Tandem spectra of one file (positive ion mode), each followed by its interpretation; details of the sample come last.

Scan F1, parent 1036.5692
    55.055  8 (C4H7+)
    69.034  8 (C4H5O+)
    83.049  100 (C5H7O+)
    84.053  2
    101.060  21 (C5H9O2+)
    115.076  10 (C6H11O2+)
    169.086  9 (C9H13O3+)
    183.102  26 (C10H15O3+)
    187.097  2
    201.112  4 (C10H17O4+)
    215.128  2
    269.139  2
    283.154  3
    287.150  1
    301.164  2
Identity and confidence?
Best ion formula, uncertain: C50H86NO21+. Observed at 5.4 min.

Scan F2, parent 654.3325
    57.070  29 (C4H9+)
    59.061  3
    83.049  13 (C5H7O+)
    91.054  6 (C7H7+)
    95.086  5 (C7H11+)
    101.071  6
    133.102  3
    147.117  24 (C11H15+)
    161.132  3
    239.047  12 (C11H12O4P+)
    337.024  59 (C11H15O8P2+)
    393.087  30 (C15H23O8P2+)
    469.118  13 (C21H27O8P2+)
    525.180  45 (C25H35O8P2+)
    581.244  100 (C29H43O8P2+)
    582.247  13
    637.306  75 (C33H51O8P2+)
    638.307  11
Best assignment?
Best ion formula, uncertain: C33H54NO8P2+. Observed at 5.5 min.
Possible structures for C33H50O8P2 [M+NH4]+ (probability): CC(C)(C)c1ccc(OP2(=O)OCC3(CO2)COP(=O)(Oc2ccc(C(C)(C)C)cc2C(C)(C)C)OC3)c(C(C)(C)C)c1: 0.51; other: 0.49

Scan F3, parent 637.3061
    57.070  57 (C4H9+)
    59.061  22
    81.070  8 (C6H9+)
    83.049  27 (C5H7O+)
    95.086  15 (C7H11+)
    101.071  35
    107.086  6 (C8H11+)
    109.101  9 (C8H13+)
    147.117  48 (C11H15+)
    177.090  9
    239.047  9 (C11H12O4P+)
    337.023  76 (C11H15O8P2+)
    393.085  26 (C15H23O8P2+)
    469.118  16 (C21H27O8P2+)
    525.180  49 (C25H35O8P2+)
    581.243  100 (C29H43O8P2+)
    582.247  7
    637.302  19 (C33H51O8P2+ (precursor))
Annotation?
Best ion formula, uncertain: C33H51O8P2+. Observed at 5.5 min.

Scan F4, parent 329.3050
    55.055  25 (C4H7+)
    57.034  21 (C3H5O+)
    57.070  87 (C4H9+)
    62.061  20
    69.070  86 (C5H9+)
    71.086  79 (C5H11+)
    75.044  22 (C3H7O2+)
    81.070  26 (C6H9+)
    83.086  96 (C6H11+)
    85.101  40 (C6H13+)
    93.055  14 (C3H9O3+)
    95.085  21 (C7H11+)
    97.101  100 (C7H13+)
    109.101  14 (C8H13+)
    111.117  56 (C8H15+)
    123.117  6 (C9H15+)
    125.133  20 (C9H17+)
    207.124  6
What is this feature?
A weak lead: MG O-17:1, C20H40O3, [M+H]+. Observed at 5.5 min.

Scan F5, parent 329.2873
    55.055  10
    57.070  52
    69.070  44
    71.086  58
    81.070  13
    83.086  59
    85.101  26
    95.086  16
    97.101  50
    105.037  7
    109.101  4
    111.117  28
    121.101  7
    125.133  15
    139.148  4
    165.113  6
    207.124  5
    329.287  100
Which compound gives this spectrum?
Fragments with one fitting formula: 139.148 C10H19+, 125.133 C9H17+, 111.117 C8H15+, 109.101 C8H13+, 97.101 C7H13+, 95.086 C7H11+, 85.101 C6H13+, 83.086 C6H11+, 81.070 C6H9+, 71.086 C5H11+, 69.070 C5H9+, 57.070 C4H9+, 55.055 C4H7+. Candidate ion formulas, none certain: C20H41OS+, score 0.21. Observed at 5.6 min.

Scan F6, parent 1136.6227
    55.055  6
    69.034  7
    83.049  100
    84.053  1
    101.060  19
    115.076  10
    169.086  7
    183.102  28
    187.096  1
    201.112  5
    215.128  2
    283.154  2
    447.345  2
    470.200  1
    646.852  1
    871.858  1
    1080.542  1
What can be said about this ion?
Fragments with one fitting formula: 69.034 C4H5O+, 55.055 C4H7+. Observed at 5.6 min.

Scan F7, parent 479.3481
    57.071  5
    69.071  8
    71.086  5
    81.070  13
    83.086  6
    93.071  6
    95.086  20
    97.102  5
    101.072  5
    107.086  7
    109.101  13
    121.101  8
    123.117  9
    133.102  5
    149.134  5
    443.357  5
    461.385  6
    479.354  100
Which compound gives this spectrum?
Fragments with one fitting formula: 133.102 C10H13+, 123.117 C9H15+, 109.101 C8H13+, 107.086 C8H11+, 101.072 C4H9N2O+, 97.102 C7H13+, 95.086 C7H11+, 93.071 C7H9+, 83.086 C6H11+, 81.070 C6H9+, 71.086 C5H11+, 69.071 C5H9+, 57.071 C4H9+. Candidate ion formulas, none certain: C27H47N2O5+, score 0.44. Observed at 5.6 min.

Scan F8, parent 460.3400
    57.070  6 (C4H9+)
    69.070  5 (C5H9+)
    81.070  7 (C6H9+)
    83.086  5 (C6H11+)
    95.086  10 (C7H11+)
    107.086  5 (C8H11+)
    109.101  16 (C8H13+)
    121.102  5
    123.117  6 (C9H15+)
    135.117  5 (C10H15+)
    139.076  7 (C8H11O2+)
    149.133  10 (C11H17+)
    151.148  8 (C11H19+)
    167.143  5 (C11H19O+)
    195.138  100 (C12H19O2+)
    196.141  5
    331.191  6 (C20H27O4+)
    387.254  23 (C24H35O4+)
What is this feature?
Likely formula C28H42O4 ([M+NH4]+, ion C28H46NO4+). Observed at 5.6 min.

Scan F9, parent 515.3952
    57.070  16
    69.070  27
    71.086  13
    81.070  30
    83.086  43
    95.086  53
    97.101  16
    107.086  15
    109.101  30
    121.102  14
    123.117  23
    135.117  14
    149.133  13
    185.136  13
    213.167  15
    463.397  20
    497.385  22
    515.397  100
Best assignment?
Neutral losses: H2O to 497.385. Fragments with one fitting formula: 149.133 C11H17+, 135.117 C10H15+, 123.117 C9H15+, 109.101 C8H13+, 107.086 C8H11+, 97.101 C7H13+, 95.086 C7H11+, 83.086 C6H11+, 81.070 C6H9+, 71.086 C5H11+, 69.070 C5H9+, 57.070 C4H9+. Observed at 5.7 min.

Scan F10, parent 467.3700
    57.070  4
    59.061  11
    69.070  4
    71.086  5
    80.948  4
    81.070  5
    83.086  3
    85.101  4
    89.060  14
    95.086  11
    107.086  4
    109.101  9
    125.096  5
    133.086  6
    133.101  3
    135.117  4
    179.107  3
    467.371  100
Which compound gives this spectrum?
Fragments with one fitting formula: 135.117 C10H15+, 133.101 C10H13+, 109.101 C8H13+, 107.086 C8H11+, 95.086 C7H11+, 89.060 C4H9O2+, 85.101 C6H13+, 83.086 C6H11+, 81.070 C6H9+, 71.086 C5H11+, 69.070 C5H9+, 59.061 C2H7N2+, 57.070 C4H9+. Often a marker: 89.060 (polyethylene glycol unit); isomers are possible. Observed at 5.8 min.

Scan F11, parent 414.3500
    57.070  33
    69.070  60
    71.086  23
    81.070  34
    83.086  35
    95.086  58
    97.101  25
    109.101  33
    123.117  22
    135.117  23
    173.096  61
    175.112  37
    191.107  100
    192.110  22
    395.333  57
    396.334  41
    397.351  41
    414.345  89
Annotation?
Fragments with one fitting formula: 135.117 C10H15+, 123.117 C9H15+, 109.101 C8H13+, 97.101 C7H13+, 95.086 C7H11+, 83.086 C6H11+, 81.070 C6H9+, 71.086 C5H11+, 69.070 C5H9+, 57.070 C4H9+. Observed at 5.9 min.

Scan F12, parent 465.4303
    69.071  20 (C5H9+)
    81.070  49 (C6H9+)
    83.086  19 (C6H11+)
    89.060  10
    95.086  97 (C7H11+)
    97.101  17 (C7H13+)
    109.101  90 (C8H13+)
    121.102  20
    123.117  67 (C9H15+)
    135.117  24 (C10H15+)
    137.133  100 (C10H17+)
    149.133  36 (C11H17+)
    151.149  17 (C11H19+)
    163.149  46 (C12H19+)
    177.164  28 (C13H21+)
    179.180  23 (C13H23+)
    191.180  32 (C14H23+)
    411.397  43 (C30H51+)
Annotation?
Likely formula C30H56O3 ([M+H]+, ion C30H57O3+). Observed at 5.9 min.

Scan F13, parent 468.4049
    57.070  28 (C4H9+)
    69.892  3
    81.070  6 (C6H9+)
    83.086  2
    89.060  21
    93.070  4
    95.086  4
    97.102  2
    109.101  5 (C8H13+)
    121.065  30 (C8H9O+)
    121.101  3
    125.096  16 (C8H13O+)
    133.086  12
    139.075  3
    165.091  26 (C10H13O2+)
    227.128  100 (C12H19O4+)
    228.132  5
    451.358  13
Which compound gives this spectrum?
Best ion formula, uncertain: C28H54NO4+. Observed at 6.0 min.

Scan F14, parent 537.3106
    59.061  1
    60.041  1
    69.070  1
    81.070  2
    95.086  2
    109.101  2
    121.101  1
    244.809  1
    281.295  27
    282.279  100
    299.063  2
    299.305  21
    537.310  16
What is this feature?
Best ion formula, uncertain: C31H47NaO4P+. This ion alone may not settle the call. Much of the strong signal is not assigned to this ion. Observed at 6.0 min.

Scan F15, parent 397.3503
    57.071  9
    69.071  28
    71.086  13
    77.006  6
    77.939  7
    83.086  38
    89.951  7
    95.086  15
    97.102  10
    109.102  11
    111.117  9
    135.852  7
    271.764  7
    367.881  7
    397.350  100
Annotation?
Fragments with one fitting formula: 111.117 C8H15+, 109.102 C8H13+, 97.102 C7H13+, 95.086 C7H11+, 83.086 C6H11+, 71.086 C5H11+, 69.071 C5H9+, 57.071 C4H9+. Candidate ion formulas, none certain: C25H49OS+, score 0.16. Observed at 6.2 min.

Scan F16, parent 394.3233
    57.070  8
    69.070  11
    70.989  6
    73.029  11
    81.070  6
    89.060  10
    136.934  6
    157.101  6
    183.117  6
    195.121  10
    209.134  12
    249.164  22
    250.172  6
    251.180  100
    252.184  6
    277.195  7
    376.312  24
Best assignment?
Neutral losses: H2O to 376.312. Fragments with one fitting formula: 157.101 C12H13+, 89.060 C4H9O2+, 81.070 C6H9+, 73.029 C3H5O2+, 69.070 C5H9+, 57.070 C4H9+. Observed at 6.4 min.

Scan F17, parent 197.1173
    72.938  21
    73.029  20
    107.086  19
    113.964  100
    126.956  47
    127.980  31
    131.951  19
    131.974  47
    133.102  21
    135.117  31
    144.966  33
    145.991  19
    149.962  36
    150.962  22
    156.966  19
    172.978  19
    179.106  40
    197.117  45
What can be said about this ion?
The ion is C11H17O3+. Much of the strong signal is not assigned to this ion. Observed at 8.5 min.

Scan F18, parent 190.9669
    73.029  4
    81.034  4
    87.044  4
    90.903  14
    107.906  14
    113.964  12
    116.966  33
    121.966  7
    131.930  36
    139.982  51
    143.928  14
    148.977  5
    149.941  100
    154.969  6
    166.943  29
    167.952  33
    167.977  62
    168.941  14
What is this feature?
Likely inorganic or metal-containing ion. Observed at 9.0 min.

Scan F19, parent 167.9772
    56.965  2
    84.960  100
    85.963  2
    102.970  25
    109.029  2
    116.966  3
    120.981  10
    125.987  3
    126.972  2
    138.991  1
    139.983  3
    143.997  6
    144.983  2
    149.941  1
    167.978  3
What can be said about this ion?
Likely inorganic or metal-containing ion. Observed at 9.5 min.

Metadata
Source given for the study: environmental samples
Instrument: Q Exactive
Preparation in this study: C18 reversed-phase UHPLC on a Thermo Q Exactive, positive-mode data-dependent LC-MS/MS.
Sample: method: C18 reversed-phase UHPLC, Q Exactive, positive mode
Title: EMP 500 Metabolomics
Keywords: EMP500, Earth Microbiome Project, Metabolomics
